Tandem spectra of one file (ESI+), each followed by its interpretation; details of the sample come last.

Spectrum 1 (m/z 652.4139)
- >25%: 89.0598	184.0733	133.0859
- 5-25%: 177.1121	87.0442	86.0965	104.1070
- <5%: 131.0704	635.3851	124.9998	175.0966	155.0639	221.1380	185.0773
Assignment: Low-mass fragments fit 104.1070 C5H14NO+, 89.0598 C4H9O2+, 87.0442 C4H7O2+, 86.0965 C5H12N+. It comes off at 2.7 min.

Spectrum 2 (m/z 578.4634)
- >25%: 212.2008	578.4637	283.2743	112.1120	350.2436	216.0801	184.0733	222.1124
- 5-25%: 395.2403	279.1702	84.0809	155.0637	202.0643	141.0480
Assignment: Low-mass fragments fit 112.1120 C7H14N+, 84.0809 C5H10N+. It comes off at 3.0 min.

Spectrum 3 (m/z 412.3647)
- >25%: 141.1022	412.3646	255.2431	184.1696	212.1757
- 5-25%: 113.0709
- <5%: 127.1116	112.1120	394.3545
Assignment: Low-mass fragments fit 113.0709 C5H9N2O+. Candidate ion formulas, none certain: C22H46N5O2+, score 0.20. It comes off at 2.7 min.

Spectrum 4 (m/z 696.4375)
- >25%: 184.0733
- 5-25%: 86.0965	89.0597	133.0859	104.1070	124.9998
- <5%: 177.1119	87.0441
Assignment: Low-mass fragments fit 104.1070 C5H14NO+, 89.0597 C4H9O2+, 86.0965 C5H12N+. It comes off at 2.8 min.

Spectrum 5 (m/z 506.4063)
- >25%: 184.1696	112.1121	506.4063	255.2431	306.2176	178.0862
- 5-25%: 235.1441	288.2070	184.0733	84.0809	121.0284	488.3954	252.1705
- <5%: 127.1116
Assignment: Low-mass fragments fit 112.1121 C7H14N+, 84.0809 C5H10N+. It comes off at 2.7 min.

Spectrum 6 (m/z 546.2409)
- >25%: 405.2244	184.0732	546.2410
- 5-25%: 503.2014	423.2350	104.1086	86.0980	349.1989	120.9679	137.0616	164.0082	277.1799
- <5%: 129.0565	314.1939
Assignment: Best ion formula, uncertain: C23H42NNaO10P+. This scan alone may not settle the call. It comes off at 3.7 min.

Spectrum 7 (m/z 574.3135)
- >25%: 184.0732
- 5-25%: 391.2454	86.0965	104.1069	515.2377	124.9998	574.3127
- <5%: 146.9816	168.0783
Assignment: Neutral losses: C3H9N to 515.2377. Likely formula C28H48NO9P ([M+H]+, ion C28H49NO9P+). This scan alone may not settle the call. It comes off at 3.6 min.

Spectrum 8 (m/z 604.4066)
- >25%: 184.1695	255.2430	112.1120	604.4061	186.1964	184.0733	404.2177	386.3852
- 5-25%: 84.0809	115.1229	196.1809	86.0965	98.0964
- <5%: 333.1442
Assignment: Low-mass fragments fit 115.1229 C6H15N2+, 112.1120 C7H14N+, 98.0964 C6H12N+, 86.0965 C5H12N+, 84.0809 C5H10N+. Candidate ion formulas, none certain: C32H54N5O6+, score 0.22. It comes off at 2.8 min.

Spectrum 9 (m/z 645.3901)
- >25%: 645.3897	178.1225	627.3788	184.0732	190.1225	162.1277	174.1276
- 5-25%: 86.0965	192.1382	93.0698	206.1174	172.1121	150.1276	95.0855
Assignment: Neutral losses: H2O to 627.3788. Low-mass fragments fit 174.1276 C12H16N+, 172.1121 C12H14N+, 162.1277 C11H16N+, 150.1276 C10H16N+, 95.0855 C7H11+, 93.0698 C7H9+, 86.0965 C5H12N+. Candidate ion formulas, none certain: C39H53N2O6+, score 0.28. It comes off at 3.7 min.

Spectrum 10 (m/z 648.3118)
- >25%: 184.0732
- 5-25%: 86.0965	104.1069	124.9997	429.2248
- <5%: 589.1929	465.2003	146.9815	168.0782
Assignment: Low-mass fragments fit 104.1069 C5H14NO+, 86.0965 C5H12N+. It comes off at 3.4 min.

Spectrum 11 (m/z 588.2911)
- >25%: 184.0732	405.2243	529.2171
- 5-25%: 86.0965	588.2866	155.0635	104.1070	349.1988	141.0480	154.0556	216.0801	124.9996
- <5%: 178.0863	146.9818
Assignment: Neutral losses: C3H9N to 529.2171. Main product ions: 529.2171 C25H38O10P+, 104.1070 C5H14NO+, 86.0965 C5H12N+. Best ion formula, uncertain: C28H47NO10P+. It comes off at 3.1 min.

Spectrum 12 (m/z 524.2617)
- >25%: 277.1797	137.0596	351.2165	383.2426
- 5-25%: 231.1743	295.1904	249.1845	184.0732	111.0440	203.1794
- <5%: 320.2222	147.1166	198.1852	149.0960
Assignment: Neutral losses: C2H8NO4P to 383.2426. Best ion formula, uncertain: C23H43NO10P+. Another ion of the same compound would help confirm this. It comes off at 3.6 min.

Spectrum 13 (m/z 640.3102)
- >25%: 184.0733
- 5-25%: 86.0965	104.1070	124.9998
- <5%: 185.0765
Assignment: Low-mass fragments fit 104.1070 C5H14NO+, 86.0965 C5H12N+. It comes off at 3.5 min.

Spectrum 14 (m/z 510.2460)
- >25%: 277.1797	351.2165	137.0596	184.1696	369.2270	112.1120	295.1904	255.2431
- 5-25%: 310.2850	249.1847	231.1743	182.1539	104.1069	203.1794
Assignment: Neutral losses: C2H8NO4P to 369.2270. Low-mass fragments fit 112.1120 C7H14N+, 104.1069 C5H14NO+. It comes off at 3.3 min.

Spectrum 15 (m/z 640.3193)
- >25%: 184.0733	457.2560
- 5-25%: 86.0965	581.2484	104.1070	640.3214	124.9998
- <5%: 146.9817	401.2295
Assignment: Neutral losses: C3H9N to 581.2484. Main product ions: 581.2484 C27H43NaO10P+, 104.1070 C5H14NO+, 86.0965 C5H12N+. Best ion formula, uncertain: C30H52NNaO10P+. It comes off at 3.3 min.

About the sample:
Sample origin: Tunicata
Acquired on: 6545 Q-TOF LC/MS
Preparation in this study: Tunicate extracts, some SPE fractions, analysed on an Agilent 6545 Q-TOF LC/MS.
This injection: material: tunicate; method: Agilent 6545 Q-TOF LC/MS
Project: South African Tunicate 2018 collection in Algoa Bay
